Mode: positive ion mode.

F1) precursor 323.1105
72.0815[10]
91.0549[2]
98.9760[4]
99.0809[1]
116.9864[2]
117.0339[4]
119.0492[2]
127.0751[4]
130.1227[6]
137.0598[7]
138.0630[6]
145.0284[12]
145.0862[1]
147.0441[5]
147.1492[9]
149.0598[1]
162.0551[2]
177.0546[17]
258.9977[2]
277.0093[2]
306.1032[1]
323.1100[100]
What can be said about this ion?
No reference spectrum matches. No formula scored well. Fragments with one fitting formula: 147.1492 C7H19N2O+, 145.0862 C7H13O3+, 130.1227 C7H16NO+, 127.0751 C7H11O2+, 99.0809 C6H11O+, 91.0549 C7H7+. Energy setting: 27.5.

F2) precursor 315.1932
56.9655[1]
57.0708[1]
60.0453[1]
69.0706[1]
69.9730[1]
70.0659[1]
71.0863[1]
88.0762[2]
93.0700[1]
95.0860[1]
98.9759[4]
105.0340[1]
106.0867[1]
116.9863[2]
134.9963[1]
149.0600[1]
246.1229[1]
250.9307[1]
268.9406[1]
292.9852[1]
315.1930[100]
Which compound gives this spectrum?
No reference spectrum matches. No formula scored well. Fragments with one fitting formula: 106.0867 C4H12NO2+, 95.0860 C7H11+, 93.0700 C7H9+, 88.0762 C4H10NO+. Energy setting: 27.5.

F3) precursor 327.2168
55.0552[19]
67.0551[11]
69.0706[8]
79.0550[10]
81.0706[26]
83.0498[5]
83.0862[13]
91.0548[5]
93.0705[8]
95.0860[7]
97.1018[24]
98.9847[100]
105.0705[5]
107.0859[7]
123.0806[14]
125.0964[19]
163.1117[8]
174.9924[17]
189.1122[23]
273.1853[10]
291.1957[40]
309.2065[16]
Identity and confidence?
Likely formula C18H30O5 ([M+H]+, ion C18H31O5+). Energy setting: 27.5.
Assigned peaks: 55.0552 = C4H7+; 67.0551 = C5H7+; 69.0706 = C5H9+; 79.0550 = C6H7+; 81.0706 = C6H9+; 83.0498 = C5H7O+; 83.0862 = C6H11+; 91.0548 = C7H7+; 93.0705 = C7H9+; 95.0860 = C7H11+; 97.1018 = C7H13+; 105.0705 = C8H9+; 107.0859 = C8H11+; 123.0806 = C8H11O+; 125.0964 = C8H13O+; 163.1117 = C11H15O+ (loss of C7H16O4); 189.1122 = C9H17O4+ (loss of C9H14O); 273.1853 = C18H25O2+ (loss of 3 H2O); 291.1957 = C18H27O3+ (loss of 2 H2O); 309.2065 = C18H29O4+ (loss of H2O)

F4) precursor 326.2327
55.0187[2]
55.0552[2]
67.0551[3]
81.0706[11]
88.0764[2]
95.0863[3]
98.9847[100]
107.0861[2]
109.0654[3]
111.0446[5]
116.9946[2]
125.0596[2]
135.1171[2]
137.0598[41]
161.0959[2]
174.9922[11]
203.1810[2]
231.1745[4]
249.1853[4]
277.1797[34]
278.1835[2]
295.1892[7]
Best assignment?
Composition C18H32NO4+; not identified further. Much of the strong signal is not assigned to this ion. Energy setting: 27.5.

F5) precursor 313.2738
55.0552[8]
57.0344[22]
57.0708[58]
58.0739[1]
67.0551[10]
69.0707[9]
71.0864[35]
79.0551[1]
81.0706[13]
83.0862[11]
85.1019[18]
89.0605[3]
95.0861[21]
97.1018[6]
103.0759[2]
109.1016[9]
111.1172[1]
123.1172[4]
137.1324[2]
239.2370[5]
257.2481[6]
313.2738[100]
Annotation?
Probably MG 16:0, C19H38O4, as [M+H-H2O]+. Energy setting: 27.5.
Assigned peaks: 55.0552 = C4H7+; 57.0344 = C3H5O+; 57.0708 = C4H9+; 67.0551 = C5H7+; 69.0707 = C5H9+; 71.0864 = C5H11+; 81.0706 = C6H9+; 83.0862 = C6H11+; 85.1019 = C6H13+; 95.0861 = C7H11+; 97.1018 = C7H13+; 103.0759 = C5H11O2+; 109.1016 = C8H13+; 123.1172 = C9H15+ (loss of C10H22O3); 239.2370 = C16H31O+ (loss of C3H6O2); 257.2481 = C16H33O2+ (loss of C3H4O); 313.2738 = C19H37O3+ (precursor)

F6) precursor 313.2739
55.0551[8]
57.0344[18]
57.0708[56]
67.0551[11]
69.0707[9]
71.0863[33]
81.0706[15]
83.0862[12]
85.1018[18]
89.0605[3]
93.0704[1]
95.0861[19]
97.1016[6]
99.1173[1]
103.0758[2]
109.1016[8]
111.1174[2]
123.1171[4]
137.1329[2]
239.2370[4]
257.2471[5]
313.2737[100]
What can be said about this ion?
Tentatively the lipid MG 16:0 (C19H38O4, [M+H-H2O]+). Energy setting: 27.5.
Assigned peaks: 55.0551 = C4H7+; 57.0344 = C3H5O+; 57.0708 = C4H9+; 67.0551 = C5H7+; 69.0707 = C5H9+; 71.0863 = C5H11+; 81.0706 = C6H9+; 83.0862 = C6H11+; 85.1018 = C6H13+; 95.0861 = C7H11+; 97.1016 = C7H13+; 109.1016 = C8H13+; 123.1171 = C9H15+ (loss of C10H22O3); 239.2370 = C16H31O+ (loss of C3H6O2); 257.2471 = C16H33O2+ (loss of C3H4O); 313.2737 = C19H37O3+ (precursor)

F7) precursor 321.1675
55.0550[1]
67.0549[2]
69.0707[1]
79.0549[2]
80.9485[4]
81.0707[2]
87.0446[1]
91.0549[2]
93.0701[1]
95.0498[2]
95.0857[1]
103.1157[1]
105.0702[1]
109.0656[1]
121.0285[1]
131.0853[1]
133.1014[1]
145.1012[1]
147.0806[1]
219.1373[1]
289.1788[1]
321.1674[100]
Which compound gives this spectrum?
Ion formula probably C16H26NaO5+. Energy setting: 27.5.
Assigned peaks: 55.0550 = C4H7+; 67.0549 = C5H7+; 69.0707 = C5H9+; 79.0549 = C6H7+; 81.0707 = C6H9+; 87.0446 = C4H7O2+; 91.0549 = C7H7+; 93.0701 = C7H9+; 95.0498 = C6H7O+; 95.0857 = C7H11+; 105.0702 = C8H9+; 109.0656 = C7H9O+; 121.0285 = C7H5O2+; 131.0853 = C10H11+ (loss of C6H15NaO5); 133.1014 = C10H13+ (loss of C6H13NaO5); 145.1012 = C11H13+ (loss of C5H13NaO5); 147.0806 = C10H11O+ (loss of C6H15NaO4); 219.1373 = C14H19O2+ (loss of C2H7NaO3); 321.1674 = C16H26NaO5+ (precursor)

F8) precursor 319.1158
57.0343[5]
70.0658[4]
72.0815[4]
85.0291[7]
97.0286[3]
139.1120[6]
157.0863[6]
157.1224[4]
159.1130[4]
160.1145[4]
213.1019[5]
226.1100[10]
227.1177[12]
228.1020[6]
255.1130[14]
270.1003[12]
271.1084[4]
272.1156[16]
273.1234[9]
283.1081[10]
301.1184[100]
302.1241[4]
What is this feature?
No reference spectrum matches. No formula scored well. Fragments with one fitting formula: 157.0863 C8H13O3+, 139.1120 C9H15O+. Energy setting: 27.5.

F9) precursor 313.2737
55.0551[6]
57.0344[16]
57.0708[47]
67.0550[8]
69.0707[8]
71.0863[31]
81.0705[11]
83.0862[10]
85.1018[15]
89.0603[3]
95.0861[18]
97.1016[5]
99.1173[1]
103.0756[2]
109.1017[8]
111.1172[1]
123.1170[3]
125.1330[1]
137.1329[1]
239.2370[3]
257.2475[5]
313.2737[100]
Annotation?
Probably MG 16:0, C19H38O4, as [M+H-H2O]+. Energy setting: 27.5.
Assigned peaks: 55.0551 = C4H7+; 57.0344 = C3H5O+; 57.0708 = C4H9+; 67.0550 = C5H7+; 69.0707 = C5H9+; 71.0863 = C5H11+; 81.0705 = C6H9+; 83.0862 = C6H11+; 85.1018 = C6H13+; 95.0861 = C7H11+; 97.1016 = C7H13+; 109.1017 = C8H13+; 123.1170 = C9H15+ (loss of C10H22O3); 239.2370 = C16H31O+ (loss of C3H6O2); 257.2475 = C16H33O2+ (loss of C3H4O); 313.2737 = C19H37O3+ (precursor)

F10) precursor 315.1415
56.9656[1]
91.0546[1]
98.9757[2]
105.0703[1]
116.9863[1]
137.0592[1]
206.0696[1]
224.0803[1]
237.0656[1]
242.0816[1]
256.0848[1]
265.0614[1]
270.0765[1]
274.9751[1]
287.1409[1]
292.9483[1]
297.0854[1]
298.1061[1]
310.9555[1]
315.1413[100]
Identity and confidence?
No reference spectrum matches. No formula scored well. Fragments with one fitting formula: 105.0703 C8H9+, 91.0546 C7H7+. Commonly read as 91.0546 (benzyl or tropylium), though other structures fit. Energy setting: 27.5.

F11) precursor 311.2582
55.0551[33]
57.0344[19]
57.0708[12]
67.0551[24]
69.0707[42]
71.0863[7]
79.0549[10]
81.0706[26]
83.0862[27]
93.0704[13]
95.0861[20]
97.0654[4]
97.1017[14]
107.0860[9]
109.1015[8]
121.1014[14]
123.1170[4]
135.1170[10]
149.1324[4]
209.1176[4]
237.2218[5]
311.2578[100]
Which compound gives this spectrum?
Tentatively the lipid MG 16:1 (C19H36O4, [M+H-H2O]+). Energy setting: 27.5.
Assigned peaks: 55.0551 = C4H7+; 57.0344 = C3H5O+; 57.0708 = C4H9+; 67.0551 = C5H7+; 69.0707 = C5H9+; 71.0863 = C5H11+; 79.0549 = C6H7+; 81.0706 = C6H9+; 83.0862 = C6H11+; 93.0704 = C7H9+; 95.0861 = C7H11+; 97.0654 = C6H9O+; 97.1017 = C7H13+; 107.0860 = C8H11+; 109.1015 = C8H13+; 121.1014 = C9H13+ (loss of C10H22O3); 123.1170 = C9H15+ (loss of C10H20O3); 135.1170 = C10H15+ (loss of C9H20O3); 149.1324 = C11H17+ (loss of C8H18O3); 237.2218 = C16H29O+ (loss of C3H6O2); 311.2578 = C19H35O3+ (precursor)

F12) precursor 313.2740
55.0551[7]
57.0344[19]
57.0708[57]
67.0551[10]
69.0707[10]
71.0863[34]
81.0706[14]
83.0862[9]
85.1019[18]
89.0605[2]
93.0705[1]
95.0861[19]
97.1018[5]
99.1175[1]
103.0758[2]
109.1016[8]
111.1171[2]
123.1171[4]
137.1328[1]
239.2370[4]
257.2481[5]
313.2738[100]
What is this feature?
Tentatively the lipid MG 16:0 (C19H38O4, [M+H-H2O]+). Energy setting: 27.5.
Assigned peaks: 55.0551 = C4H7+; 57.0344 = C3H5O+; 57.0708 = C4H9+; 67.0551 = C5H7+; 69.0707 = C5H9+; 71.0863 = C5H11+; 81.0706 = C6H9+; 83.0862 = C6H11+; 85.1019 = C6H13+; 95.0861 = C7H11+; 97.1018 = C7H13+; 109.1016 = C8H13+; 123.1171 = C9H15+ (loss of C10H22O3); 239.2370 = C16H31O+ (loss of C3H6O2); 257.2481 = C16H33O2+ (loss of C3H4O); 313.2738 = C19H37O3+ (precursor)

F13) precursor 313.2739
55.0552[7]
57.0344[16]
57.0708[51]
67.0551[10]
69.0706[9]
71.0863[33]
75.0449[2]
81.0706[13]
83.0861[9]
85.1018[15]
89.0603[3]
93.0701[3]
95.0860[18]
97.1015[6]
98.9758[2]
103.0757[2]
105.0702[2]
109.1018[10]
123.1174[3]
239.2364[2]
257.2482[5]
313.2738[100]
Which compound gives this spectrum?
Tentatively the lipid MG 16:0 (C19H38O4, [M+H-H2O]+). Energy setting: 27.5.
Assigned peaks: 55.0552 = C4H7+; 57.0344 = C3H5O+; 57.0708 = C4H9+; 67.0551 = C5H7+; 69.0706 = C5H9+; 71.0863 = C5H11+; 81.0706 = C6H9+; 83.0861 = C6H11+; 85.1018 = C6H13+; 93.0701 = C7H9+; 95.0860 = C7H11+; 97.1015 = C7H13+; 109.1018 = C8H13+; 123.1174 = C9H15+ (loss of C10H22O3); 239.2364 = C16H31O+ (loss of C3H6O2); 257.2482 = C16H33O2+ (loss of C3H4O); 313.2738 = C19H37O3+ (precursor)

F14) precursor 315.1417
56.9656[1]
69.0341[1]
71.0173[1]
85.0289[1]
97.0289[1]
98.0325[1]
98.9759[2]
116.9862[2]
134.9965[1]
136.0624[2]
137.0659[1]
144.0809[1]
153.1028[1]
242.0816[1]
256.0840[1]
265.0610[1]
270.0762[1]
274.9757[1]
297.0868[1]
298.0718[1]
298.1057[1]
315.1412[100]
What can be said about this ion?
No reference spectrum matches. No formula scored well. Fragments with one fitting formula: 153.1028 C8H13N2O+, 144.0809 C10H10N+, 136.0624 C5H6N5+, 97.0289 C5H5O2+, 85.0289 C4H5O2+. Commonly read as 136.0624 (protonated adenine), though other structures fit. Energy setting: 27.5.

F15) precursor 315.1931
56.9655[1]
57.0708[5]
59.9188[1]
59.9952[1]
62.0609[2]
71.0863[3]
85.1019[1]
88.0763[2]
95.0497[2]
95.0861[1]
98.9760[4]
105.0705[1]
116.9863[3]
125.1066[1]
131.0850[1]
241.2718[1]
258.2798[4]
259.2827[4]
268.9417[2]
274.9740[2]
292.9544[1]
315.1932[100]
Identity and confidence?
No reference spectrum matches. No formula scored well. Fragments with one fitting formula: 105.0705 C8H9+, 95.0861 C7H11+, 95.0497 C6H7O+, 88.0763 C4H10NO+. Energy setting: 27.5.

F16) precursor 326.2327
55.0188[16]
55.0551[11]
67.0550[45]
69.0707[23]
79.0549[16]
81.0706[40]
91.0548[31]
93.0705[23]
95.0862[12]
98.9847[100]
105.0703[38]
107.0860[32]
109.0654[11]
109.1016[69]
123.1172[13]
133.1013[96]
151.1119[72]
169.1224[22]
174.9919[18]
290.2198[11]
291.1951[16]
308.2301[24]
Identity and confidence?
Likely formula C18H28O4 ([M+NH4]+, ion C18H32NO4+). Energy setting: 27.5.
Assigned peaks: 55.0188 = C3H3O+; 55.0551 = C4H7+; 67.0550 = C5H7+; 69.0707 = C5H9+; 79.0549 = C6H7+; 81.0706 = C6H9+; 91.0548 = C7H7+; 93.0705 = C7H9+; 95.0862 = C7H11+; 105.0703 = C8H9+; 107.0860 = C8H11+; 109.0654 = C7H9O+; 109.1016 = C8H13+; 123.1172 = C9H15+; 133.1013 = C10H13+ (loss of C8H19NO4); 151.1119 = C10H15O+ (loss of C8H17NO3); 169.1224 = C10H17O2+ (loss of C8H15NO2); 291.1951 = C18H27O3+ (loss of H2O + NH3)

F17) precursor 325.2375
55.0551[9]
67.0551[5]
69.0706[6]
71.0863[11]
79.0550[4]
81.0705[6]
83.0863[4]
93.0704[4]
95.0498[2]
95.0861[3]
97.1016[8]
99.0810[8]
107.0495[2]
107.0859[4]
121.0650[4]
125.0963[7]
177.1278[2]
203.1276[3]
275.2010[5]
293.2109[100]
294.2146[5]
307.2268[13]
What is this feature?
Tentatively the lipid FA 18:3;O2 methyl ester (C19H32O4, [M+H]+). Energy setting: 27.5.
Assigned peaks: 55.0551 = C4H7+; 67.0551 = C5H7+; 69.0706 = C5H9+; 71.0863 = C5H11+; 79.0550 = C6H7+; 81.0705 = C6H9+; 83.0863 = C6H11+; 93.0704 = C7H9+; 97.1016 = C7H13+; 99.0810 = C6H11O+; 107.0859 = C8H11+; 121.0650 = C8H9O+; 125.0963 = C8H13O+; 275.2010 = C18H27O2+ (loss of CH6O2); 293.2109 = C18H29O3+ (loss of CH4O); 307.2268 = C19H31O3+ (loss of H2O)

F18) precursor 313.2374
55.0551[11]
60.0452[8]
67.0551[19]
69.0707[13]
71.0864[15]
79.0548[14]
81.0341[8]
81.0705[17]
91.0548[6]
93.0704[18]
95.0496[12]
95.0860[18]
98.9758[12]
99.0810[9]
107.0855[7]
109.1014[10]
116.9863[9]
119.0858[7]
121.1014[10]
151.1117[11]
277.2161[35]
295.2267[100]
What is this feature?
Likely formula C18H32O4 ([M+H]+, ion C18H33O4+). Energy setting: 27.5.
Assigned peaks: 55.0551 = C4H7+; 67.0551 = C5H7+; 69.0707 = C5H9+; 71.0864 = C5H11+; 79.0548 = C6H7+; 81.0341 = C5H5O+; 81.0705 = C6H9+; 91.0548 = C7H7+; 93.0704 = C7H9+; 95.0496 = C6H7O+; 95.0860 = C7H11+; 99.0810 = C6H11O+; 107.0855 = C8H11+; 109.1014 = C8H13+; 119.0858 = C9H11+ (loss of C9H22O4); 121.1014 = C9H13+ (loss of C9H20O4); 151.1117 = C10H15O+ (loss of C8H18O3); 277.2161 = C18H29O2+ (loss of 2 H2O); 295.2267 = C18H31O3+ (loss of H2O)

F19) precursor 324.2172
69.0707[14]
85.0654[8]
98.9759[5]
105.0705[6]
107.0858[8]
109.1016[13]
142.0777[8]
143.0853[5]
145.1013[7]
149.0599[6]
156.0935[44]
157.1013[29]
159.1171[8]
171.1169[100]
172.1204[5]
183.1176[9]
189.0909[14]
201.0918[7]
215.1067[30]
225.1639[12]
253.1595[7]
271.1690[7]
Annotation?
Ion formula probably C18H30NO4+. Energy setting: 27.5.
Assigned peaks: 69.0707 = C5H9+; 85.0654 = C5H9O+; 105.0705 = C8H9+; 107.0858 = C8H11+; 109.1016 = C8H13+; 143.0853 = C11H11+ (loss of C7H19NO4); 145.1013 = C11H13+ (loss of C7H17NO4); 149.0599 = C9H9O2+ (loss of C9H21NO2); 156.0935 = C12H12+•; 157.1013 = C12H13+ (loss of C6H17NO4); 159.1171 = C12H15+ (loss of C6H15NO4); 171.1169 = C13H15+ (loss of C5H15NO4); 225.1639 = C17H21+ (loss of CH9NO4); 253.1595 = C18H21O+ (loss of H9NO3); 271.1690 = C18H23O2+ (loss of 2 H2O + NH3)

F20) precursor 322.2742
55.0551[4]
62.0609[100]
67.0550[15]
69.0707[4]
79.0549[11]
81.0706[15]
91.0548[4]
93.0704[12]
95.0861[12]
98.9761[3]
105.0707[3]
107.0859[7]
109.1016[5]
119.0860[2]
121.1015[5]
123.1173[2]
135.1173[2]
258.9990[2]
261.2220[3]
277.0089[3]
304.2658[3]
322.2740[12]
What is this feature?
Tentatively the lipid NAE 18:3 (C20H35NO2, [M+H]+). Energy setting: 27.5.
Assigned peaks: 55.0551 = C4H7+; 62.0609 = C2H8NO+; 67.0550 = C5H7+; 69.0707 = C5H9+; 79.0549 = C6H7+; 81.0706 = C6H9+; 91.0548 = C7H7+; 93.0704 = C7H9+; 95.0861 = C7H11+; 107.0859 = C8H11+; 109.1016 = C8H13+; 121.1015 = C9H13+; 322.2740 = C20H36NO2+ (precursor)

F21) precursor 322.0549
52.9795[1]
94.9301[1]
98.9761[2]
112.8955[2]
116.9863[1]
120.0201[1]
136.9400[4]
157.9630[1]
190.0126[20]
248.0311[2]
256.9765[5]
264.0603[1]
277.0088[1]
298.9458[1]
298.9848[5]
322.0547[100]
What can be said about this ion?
Likely inorganic or metal-containing ion. Energy setting: 27.5.

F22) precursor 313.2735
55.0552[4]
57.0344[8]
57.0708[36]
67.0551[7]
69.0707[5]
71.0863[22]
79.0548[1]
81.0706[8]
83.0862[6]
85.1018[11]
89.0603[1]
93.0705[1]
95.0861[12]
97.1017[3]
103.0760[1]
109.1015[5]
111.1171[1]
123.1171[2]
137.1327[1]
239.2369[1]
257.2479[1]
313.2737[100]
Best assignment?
Probably MG 16:0, C19H38O4, as [M+H-H2O]+. Energy setting: 27.5.
Assigned peaks: 55.0552 = C4H7+; 57.0344 = C3H5O+; 57.0708 = C4H9+; 67.0551 = C5H7+; 69.0707 = C5H9+; 71.0863 = C5H11+; 81.0706 = C6H9+; 83.0862 = C6H11+; 85.1018 = C6H13+; 95.0861 = C7H11+; 97.1017 = C7H13+; 109.1015 = C8H13+; 123.1171 = C9H15+ (loss of C10H22O3); 313.2737 = C19H37O3+ (precursor)

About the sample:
Source given for the study: Sagittaria trifolia
MS platform: Q Exactive
Dataset: Reference metabolome of Sagittaria trifolia, several tissues, redundant spectra removed
